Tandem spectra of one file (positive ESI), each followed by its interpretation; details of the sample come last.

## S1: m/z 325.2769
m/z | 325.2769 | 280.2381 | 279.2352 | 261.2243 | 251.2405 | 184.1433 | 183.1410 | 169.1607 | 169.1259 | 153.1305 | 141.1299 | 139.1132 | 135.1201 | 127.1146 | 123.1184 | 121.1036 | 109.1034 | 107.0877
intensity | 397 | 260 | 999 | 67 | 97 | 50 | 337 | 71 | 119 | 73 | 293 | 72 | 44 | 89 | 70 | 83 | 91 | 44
label | C20H37O3+ precursor | - | C18H31O2+ loss of C2H6O | C18H29O+ loss of C2H8O2 | C17H31O+ loss of C3H6O2 | - | C11H19O2+ | C11H21O+ | - | - | C9H17O+ | C9H15O+ | - | C8H15O+ | C9H15+ | C9H13+ | C8H13+ | C8H11+
Interpretation: Tentatively the lipid FA 18:2;O ethyl ester (C20H36O3, [M+H]+). Observed at 7.5 min.

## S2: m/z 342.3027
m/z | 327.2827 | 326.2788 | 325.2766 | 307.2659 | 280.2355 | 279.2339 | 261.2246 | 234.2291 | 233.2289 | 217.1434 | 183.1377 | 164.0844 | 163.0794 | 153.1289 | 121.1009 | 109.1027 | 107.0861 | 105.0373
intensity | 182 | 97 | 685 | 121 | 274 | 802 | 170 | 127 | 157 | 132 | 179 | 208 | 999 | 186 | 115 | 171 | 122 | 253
label | - | - | C20H37O3+ loss of NH3 | C20H35O2+ loss of H2O + NH3 | - | C18H31O2+ loss of C2H9NO | C18H29O+ loss of C2H11NO2 | - | C17H29+ | - | C11H19O2+ | - | - | C10H17O+ | C9H13+ | C8H13+ | C8H11+ | -
Interpretation: Tentative composition C20H40NO3+. Observed at 7.6 min.

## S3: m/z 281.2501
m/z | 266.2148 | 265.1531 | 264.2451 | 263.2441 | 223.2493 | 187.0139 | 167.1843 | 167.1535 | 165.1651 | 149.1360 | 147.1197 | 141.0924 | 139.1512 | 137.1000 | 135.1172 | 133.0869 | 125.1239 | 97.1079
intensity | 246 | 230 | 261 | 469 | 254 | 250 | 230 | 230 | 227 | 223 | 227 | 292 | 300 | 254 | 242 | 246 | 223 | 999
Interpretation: Tentative composition C18H33O2+. Some main peaks are unassigned, so the spectrum may be mixed. Observed at 7.6 min.

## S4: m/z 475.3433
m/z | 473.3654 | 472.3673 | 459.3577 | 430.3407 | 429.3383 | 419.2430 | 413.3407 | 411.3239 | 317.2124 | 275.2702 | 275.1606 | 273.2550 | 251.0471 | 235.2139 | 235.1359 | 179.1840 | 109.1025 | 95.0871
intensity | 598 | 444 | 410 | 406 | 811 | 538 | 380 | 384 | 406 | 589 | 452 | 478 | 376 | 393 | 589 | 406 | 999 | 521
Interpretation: Tentative composition C29H47O5+. A better scan would help confirm this. Some main peaks are unassigned, so the spectrum may be mixed. Observed at 7.7 min.

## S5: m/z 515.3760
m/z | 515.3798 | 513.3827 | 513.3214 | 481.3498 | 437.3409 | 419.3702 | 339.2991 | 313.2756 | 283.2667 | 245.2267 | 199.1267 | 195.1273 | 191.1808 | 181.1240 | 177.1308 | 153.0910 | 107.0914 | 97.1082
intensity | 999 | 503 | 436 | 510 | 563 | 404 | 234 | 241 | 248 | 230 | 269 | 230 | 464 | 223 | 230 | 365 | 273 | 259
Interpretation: Tentative composition C32H51O5+. Observed at 7.9 min.

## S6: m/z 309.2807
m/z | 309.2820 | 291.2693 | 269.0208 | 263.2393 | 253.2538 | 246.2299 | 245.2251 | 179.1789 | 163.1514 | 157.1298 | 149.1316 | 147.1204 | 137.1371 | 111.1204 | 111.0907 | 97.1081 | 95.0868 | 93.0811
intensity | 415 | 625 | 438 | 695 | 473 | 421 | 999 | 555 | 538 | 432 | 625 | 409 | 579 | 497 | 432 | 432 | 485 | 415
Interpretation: Tentative composition C20H37O2+. Some main peaks are unassigned, so the spectrum may be mixed. Observed at 7.9 min.

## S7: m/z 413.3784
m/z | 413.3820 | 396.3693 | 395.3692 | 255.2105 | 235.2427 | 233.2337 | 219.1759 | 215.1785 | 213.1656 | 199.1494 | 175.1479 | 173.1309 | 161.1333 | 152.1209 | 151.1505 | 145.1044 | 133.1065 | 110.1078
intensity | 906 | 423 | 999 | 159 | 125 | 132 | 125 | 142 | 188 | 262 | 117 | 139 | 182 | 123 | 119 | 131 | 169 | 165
label | C29H49O+ precursor | - | C29H47+ loss of H2O | C19H27+ | C17H31+ | - | C15H23O+ | - | C16H21+ | C15H19+ | C13H19+ | - | C12H17+ | - | C11H19+ | - | - | -
Interpretation: Tentative composition C29H49O+. Observed at 8.0 min.

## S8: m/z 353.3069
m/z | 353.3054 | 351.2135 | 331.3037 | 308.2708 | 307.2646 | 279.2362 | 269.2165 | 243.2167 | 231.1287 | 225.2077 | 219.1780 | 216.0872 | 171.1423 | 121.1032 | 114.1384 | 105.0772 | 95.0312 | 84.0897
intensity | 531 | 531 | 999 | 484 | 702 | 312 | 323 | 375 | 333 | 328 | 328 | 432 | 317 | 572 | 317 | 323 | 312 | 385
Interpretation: Losses from the precursor: C2H6O to 307.2646. Low-mass fragments fit 121.1032 C9H13+. No confident formula. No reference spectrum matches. Observed at 8.1 min.

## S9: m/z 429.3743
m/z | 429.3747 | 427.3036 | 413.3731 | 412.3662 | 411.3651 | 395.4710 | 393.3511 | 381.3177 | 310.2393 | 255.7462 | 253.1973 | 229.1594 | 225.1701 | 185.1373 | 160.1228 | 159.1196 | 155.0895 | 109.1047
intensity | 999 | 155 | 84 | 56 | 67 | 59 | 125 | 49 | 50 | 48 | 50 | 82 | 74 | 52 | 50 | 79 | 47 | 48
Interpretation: Tentative composition C29H49O2+. Observed at 8.7 min.

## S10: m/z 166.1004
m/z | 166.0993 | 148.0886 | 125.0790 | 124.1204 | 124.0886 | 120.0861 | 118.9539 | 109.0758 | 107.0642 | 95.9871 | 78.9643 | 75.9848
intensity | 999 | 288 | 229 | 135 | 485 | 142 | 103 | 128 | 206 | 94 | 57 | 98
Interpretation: Tentative composition C8H12N3O+. A better scan would help confirm this. Observed at 9.9 min.

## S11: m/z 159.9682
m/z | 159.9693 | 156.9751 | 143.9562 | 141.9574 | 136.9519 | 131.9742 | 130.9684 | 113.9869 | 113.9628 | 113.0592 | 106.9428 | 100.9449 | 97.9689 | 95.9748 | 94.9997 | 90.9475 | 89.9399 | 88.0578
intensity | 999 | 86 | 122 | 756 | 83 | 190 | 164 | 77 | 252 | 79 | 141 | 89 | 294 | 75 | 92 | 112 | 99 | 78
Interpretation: Losses from the precursor: H2O to 141.9574, CO to 131.9742, CH2O2 to 113.9628. No confident formula. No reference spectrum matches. Observed at 10.0 min.

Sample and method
Species: Homo sapiens
Acquired on: maXis
Study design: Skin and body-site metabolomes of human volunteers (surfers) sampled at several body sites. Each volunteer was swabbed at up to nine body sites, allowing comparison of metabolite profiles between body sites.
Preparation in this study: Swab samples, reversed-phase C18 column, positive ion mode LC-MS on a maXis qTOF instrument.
Sample metadata: material: skin swab, head; method: C18 column, positive mode, maXis
Dataset: Surferbiome Morocco
Accession: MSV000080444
